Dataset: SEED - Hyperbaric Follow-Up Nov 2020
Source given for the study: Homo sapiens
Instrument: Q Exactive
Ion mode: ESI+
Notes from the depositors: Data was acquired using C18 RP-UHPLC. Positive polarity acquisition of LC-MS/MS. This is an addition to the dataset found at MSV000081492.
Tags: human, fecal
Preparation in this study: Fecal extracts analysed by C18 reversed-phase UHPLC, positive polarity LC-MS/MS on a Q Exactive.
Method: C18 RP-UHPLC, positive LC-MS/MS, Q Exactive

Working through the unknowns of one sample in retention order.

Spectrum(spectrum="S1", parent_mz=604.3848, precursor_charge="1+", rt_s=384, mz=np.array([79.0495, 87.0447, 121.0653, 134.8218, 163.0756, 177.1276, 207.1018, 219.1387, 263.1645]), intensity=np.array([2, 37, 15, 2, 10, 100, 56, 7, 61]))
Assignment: Likely Cc1cc(CCC(=O)OCCOCCOCCOC(=O)CCc2cc(C)c(O)c(C(C)(C)C)c2)cc(C(C)(C)C)c1O (C34H50O8, [M+NH4]+). Likely class: Benzene and substituted derivatives.
Peaks:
  87.0447 C4H7O2+
  121.0653 C8H9O+
  163.0756 C10H11O2+
  177.1276 C12H17O+ from *Cc1cc(C)c(O)c(C(C)(C)C)c1
  207.1018 C12H15O3+
  219.1387 C14H19O2+ from *C(=O)CCc1cc(C)c(O)c(C(C)(C)C)c1
  263.1645 C16H23O3+ from *CCOC(=O)CCc1cc(C)c(O)c(C(C)(C)C)c1
Structure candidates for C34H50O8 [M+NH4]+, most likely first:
  Cc1cc(CCC(=O)OCCOCCOCCOC(=O)CCc2cc(C)c(O)c(C(C)(C)C)c2)cc(C(C)(C)C)c1O (0.85)
  not listed (0.15)

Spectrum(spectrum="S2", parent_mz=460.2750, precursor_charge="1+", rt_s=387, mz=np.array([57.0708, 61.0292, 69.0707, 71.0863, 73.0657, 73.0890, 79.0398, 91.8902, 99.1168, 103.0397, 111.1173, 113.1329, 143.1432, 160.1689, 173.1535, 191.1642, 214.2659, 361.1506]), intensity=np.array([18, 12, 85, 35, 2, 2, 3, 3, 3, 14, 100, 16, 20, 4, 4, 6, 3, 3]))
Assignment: Tentative formulas, best first: C19H42NO11+ (score 0.57, explains 86%). The first would be C19H38O11 as [M+NH4]+. If C19H42NO11+: main product ions: 191.1642 C10H23O3+, 143.1432 C9H19O+, 113.1329 C8H17+, 111.1173 C8H15+, 103.0397 C4H7O3+, 71.0863 C5H11+, 69.0707 C5H9+, 61.0292 C2H5O2+, 57.0708 C4H9+.

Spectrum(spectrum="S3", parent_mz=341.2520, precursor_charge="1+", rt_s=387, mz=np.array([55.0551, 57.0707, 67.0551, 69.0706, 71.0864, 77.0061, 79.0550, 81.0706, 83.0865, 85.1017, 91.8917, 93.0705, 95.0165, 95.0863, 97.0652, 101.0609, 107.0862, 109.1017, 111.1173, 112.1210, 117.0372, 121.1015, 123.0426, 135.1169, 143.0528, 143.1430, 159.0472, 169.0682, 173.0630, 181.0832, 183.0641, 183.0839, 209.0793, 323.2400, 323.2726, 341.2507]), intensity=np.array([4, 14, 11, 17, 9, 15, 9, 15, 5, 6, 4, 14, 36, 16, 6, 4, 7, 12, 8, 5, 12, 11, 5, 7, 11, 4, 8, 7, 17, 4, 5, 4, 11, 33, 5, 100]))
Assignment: By mass alone: 135.1169 C10H15+, 121.1015 C9H13+, 111.1173 C8H15+, 109.1017 C8H13+, 107.0862 C8H11+, 97.0652 C6H9O+, 95.0863 C7H11+, 93.0705 C7H9+, 85.1017 C6H13+, 83.0865 C6H11+, 81.0706 C6H9+, 79.0550 C6H7+, 71.0864 C5H11+, 69.0706 C5H9+, 67.0551 C5H7+, 57.0707 C4H9+, 55.0551 C4H7+.

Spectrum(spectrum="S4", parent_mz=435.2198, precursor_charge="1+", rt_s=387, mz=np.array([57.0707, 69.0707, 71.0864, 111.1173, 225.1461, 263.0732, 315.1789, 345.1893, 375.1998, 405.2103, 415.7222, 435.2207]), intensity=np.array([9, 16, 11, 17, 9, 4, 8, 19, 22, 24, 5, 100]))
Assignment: Ion C18H36NaO10+, likely [M+Na]+ of C18H36O10; structure open.
Peaks:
  57.0707 C4H9+
  69.0707 C5H9+
  71.0864 C5H11+
  111.1173 C8H15+
  225.1461 C11H22NaO3+
  315.1789 C14H28NaO6+
  345.1893 C15H30NaO7+
  375.1998 C16H32NaO8+
  405.2103 C17H34NaO9+
  435.2207 precursor

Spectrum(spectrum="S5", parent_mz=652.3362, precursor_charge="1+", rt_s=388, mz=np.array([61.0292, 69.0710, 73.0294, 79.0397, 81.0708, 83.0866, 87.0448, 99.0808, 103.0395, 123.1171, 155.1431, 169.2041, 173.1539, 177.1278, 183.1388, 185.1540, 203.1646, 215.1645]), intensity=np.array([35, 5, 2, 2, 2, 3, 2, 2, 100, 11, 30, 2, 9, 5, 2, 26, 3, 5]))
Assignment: By mass alone: 123.1171 C9H15+, 103.0395 C4H7O3+, 61.0292 C2H5O2+.

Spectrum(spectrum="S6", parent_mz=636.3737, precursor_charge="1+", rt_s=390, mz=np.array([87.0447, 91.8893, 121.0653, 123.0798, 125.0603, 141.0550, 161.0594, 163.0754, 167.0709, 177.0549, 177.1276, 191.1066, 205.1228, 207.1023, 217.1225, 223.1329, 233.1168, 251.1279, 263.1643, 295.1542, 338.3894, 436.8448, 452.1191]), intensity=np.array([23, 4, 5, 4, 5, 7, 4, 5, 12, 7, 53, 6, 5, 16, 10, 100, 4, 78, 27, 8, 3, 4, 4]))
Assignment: Tentative formulas, best first: C34H54NO10+ (score 0.56, explains 89%). If C34H54NO10+: assigned ions: 295.1542 C16H23O5+, 263.1643 C16H23O3+, 251.1279 C14H19O4+, 223.1329 C13H19O3+, 217.1225 C14H17O2+, 207.1023 C12H15O3+, 205.1228 C13H17O2+, 191.1066 C12H15O2+, 177.1276 C12H17O+, 177.0549 C10H9O3+, 167.0709 C9H11O3+, 163.0754 C10H11O2+, 141.0550 C7H9O3+, 125.0603 C7H9O2+, 121.0653 C8H9O+, 87.0447 C4H7O2+.

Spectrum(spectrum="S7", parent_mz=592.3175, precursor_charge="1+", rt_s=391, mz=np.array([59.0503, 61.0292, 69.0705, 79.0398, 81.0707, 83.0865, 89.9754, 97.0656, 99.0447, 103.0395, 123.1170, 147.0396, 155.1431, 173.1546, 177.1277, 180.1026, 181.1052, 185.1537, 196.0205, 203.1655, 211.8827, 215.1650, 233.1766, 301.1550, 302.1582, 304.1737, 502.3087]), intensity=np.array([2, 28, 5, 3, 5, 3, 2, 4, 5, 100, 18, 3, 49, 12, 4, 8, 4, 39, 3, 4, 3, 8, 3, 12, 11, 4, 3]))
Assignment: Ion formula probably C24H50NO15+.
Peaks:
  61.0292 C2H5O2+
  69.0705 C5H9+
  81.0707 C6H9+
  99.0447 C5H7O2+
  103.0395 C4H7O3+
  123.1170 C9H15+
  155.1431 C10H19O+
  173.1546 C10H21O2+
  180.1026 C10H14NO2+
  185.1537 C11H21O2+
  215.1650 C12H23O3+

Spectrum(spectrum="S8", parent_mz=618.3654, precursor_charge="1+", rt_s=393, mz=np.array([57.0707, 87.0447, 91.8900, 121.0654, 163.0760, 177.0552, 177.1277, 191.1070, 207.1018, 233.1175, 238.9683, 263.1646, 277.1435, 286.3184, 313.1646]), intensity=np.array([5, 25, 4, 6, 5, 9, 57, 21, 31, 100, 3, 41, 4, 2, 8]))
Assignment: By mass alone: 121.0654 C8H9O+, 87.0447 C4H7O2+. Tentative formulas, best first: C34H52NO9+ (score 0.34, explains 89%).

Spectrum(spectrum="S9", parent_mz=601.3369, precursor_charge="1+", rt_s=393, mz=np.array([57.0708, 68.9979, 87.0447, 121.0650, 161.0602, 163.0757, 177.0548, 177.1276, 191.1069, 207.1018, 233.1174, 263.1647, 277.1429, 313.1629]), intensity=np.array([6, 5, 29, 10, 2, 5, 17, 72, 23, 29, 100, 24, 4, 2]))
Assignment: Ion formula probably C34H49O9+.
Peaks:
  57.0708 C4H9+
  68.9979 C3HO2+
  87.0447 C4H7O2+
  121.0650 C8H9O+
  163.0757 C10H11O2+
  177.0548 C10H9O3+
  177.1276 C12H17O+
  191.1069 C12H15O2+
  207.1018 C12H15O3+
  233.1174 C14H17O3+
  263.1647 C16H23O3+

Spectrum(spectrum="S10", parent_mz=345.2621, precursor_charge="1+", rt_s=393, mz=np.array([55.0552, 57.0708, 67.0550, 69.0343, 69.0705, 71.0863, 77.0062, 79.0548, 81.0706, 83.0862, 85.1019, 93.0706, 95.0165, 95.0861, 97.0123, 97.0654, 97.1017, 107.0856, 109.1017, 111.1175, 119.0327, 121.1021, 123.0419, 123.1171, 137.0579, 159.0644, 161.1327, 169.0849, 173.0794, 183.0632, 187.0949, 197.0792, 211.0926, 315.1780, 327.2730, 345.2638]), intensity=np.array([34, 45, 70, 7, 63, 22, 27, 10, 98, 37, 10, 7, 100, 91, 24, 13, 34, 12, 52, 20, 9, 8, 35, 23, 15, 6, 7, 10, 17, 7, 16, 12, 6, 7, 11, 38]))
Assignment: By mass alone: 161.1327 C12H17+, 123.1171 C9H15+, 121.1021 C9H13+, 111.1175 C8H15+, 109.1017 C8H13+, 107.0856 C8H11+, 97.1017 C7H13+, 97.0654 C6H9O+, 95.0861 C7H11+, 93.0706 C7H9+, 85.1019 C6H13+, 83.0862 C6H11+, 81.0706 C6H9+, 79.0548 C6H7+, 71.0863 C5H11+, 69.0705 C5H9+, 69.0343 C4H5O+, 67.0550 C5H7+, 57.0708 C4H9+.

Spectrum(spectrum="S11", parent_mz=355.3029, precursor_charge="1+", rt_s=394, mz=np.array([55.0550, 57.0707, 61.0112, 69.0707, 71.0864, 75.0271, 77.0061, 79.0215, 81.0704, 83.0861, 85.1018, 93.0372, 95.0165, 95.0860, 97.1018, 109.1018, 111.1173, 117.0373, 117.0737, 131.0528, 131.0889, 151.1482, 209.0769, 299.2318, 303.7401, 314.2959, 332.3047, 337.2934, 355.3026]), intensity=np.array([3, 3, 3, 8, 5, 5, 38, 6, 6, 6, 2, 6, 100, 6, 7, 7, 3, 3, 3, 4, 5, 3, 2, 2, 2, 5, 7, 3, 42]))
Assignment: By mass alone: 109.1018 C8H13+, 97.1018 C7H13+, 95.0860 C7H11+, 83.0861 C6H11+, 81.0704 C6H9+, 71.0864 C5H11+, 69.0707 C5H9+.

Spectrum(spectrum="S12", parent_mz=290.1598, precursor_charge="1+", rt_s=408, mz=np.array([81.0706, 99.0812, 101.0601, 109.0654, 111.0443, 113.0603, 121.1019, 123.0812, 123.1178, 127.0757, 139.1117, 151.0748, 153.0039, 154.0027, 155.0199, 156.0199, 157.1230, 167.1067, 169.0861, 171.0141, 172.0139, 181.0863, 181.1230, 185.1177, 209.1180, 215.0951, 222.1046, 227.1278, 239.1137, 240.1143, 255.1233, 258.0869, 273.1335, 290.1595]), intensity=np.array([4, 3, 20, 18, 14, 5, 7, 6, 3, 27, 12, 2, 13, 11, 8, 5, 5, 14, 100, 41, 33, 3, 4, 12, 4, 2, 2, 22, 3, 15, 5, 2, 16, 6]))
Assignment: Ion formula probably C13H24NO6+.
Peaks:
  101.0601 C5H9O2+
  109.0654 C7H9O+
  111.0443 C6H7O2+
  113.0603 C6H9O2+
  121.1019 C9H13+
  123.0812 C8H11O+
  127.0757 C7H11O2+
  139.1117 C9H15O+
  157.1230 C9H17O2+
  167.1067 C10H15O2+
  169.0861 C9H13O3+
  181.1230 C11H17O2+
  185.1177 C10H17O3+
  209.1180 C12H17O3+
  227.1278 C12H19O4+
  255.1233 C13H19O5+
  273.1335 C13H21O6+
  290.1595 precursor

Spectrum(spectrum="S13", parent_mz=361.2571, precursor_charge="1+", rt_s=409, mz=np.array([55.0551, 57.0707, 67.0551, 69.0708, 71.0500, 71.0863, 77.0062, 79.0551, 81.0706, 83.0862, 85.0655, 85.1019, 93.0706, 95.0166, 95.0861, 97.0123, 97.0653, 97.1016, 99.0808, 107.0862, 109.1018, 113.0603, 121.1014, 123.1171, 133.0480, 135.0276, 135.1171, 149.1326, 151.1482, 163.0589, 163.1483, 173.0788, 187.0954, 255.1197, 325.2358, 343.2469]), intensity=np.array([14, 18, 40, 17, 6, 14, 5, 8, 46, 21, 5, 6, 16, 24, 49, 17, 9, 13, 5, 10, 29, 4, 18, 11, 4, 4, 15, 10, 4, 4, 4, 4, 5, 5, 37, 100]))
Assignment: Ion formula C19H37O6+; adduct and structure open.
Peaks:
  55.0551 C4H7+
  57.0707 C4H9+
  67.0551 C5H7+
  69.0708 C5H9+
  71.0500 C4H7O+
  71.0863 C5H11+
  79.0551 C6H7+
  81.0706 C6H9+
  83.0862 C6H11+
  85.0655 C5H9O+
  85.1019 C6H13+
  93.0706 C7H9+
  95.0861 C7H11+
  97.0653 C6H9O+
  97.1016 C7H13+
  99.0808 C6H11O+
  107.0862 C8H11+
  109.1018 C8H13+
  121.1014 C9H13+
  123.1171 C9H15+
  135.1171 C10H15+
  149.1326 C11H17+
  151.1482 C11H19+

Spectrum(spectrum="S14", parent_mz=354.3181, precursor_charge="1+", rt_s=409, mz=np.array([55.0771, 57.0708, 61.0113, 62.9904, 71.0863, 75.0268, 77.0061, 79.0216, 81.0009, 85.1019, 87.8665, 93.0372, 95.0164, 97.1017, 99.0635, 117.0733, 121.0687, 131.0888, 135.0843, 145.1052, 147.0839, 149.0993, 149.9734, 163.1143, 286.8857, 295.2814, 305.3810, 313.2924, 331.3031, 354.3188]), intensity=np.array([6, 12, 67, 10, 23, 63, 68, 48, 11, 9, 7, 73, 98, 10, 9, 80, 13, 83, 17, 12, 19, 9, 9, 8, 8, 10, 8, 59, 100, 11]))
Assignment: By mass alone: 97.1017 C7H13+, 85.1019 C6H13+, 71.0863 C5H11+.

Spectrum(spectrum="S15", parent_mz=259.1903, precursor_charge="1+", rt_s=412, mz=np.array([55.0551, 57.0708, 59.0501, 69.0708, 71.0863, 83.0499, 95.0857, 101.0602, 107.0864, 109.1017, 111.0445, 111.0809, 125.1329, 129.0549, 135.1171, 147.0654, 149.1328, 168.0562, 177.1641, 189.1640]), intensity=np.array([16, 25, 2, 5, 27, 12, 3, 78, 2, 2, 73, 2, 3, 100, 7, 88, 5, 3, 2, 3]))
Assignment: Likely Mono(2-ethylhexyl) adipate, CCCCC(CC)COC(=O)CCCCC(=O)O or a close isomer (C14H26O4, [M+H]+).
Peaks:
  55.0551 C4H7+
  57.0708 C4H9+
  69.0708 C5H9+
  71.0863 C5H11+
  83.0499 C5H7O+
  101.0602 C5H9O2+
  111.0445 C6H7O2+
  129.0549 C6H9O3+
  135.1171 C10H15+
  147.0654 C6H11O4+
  149.1328 C11H17+
Structure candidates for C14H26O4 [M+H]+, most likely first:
  Mono(2-ethylhexyl) adipate, CCCCC(CC)COC(=O)CCCCC(=O)O (0.34)
  Diisobutyl adipate, CC(C)COC(=O)CCCCC(=O)OCC(C)C (0.04)
  not listed (0.62)
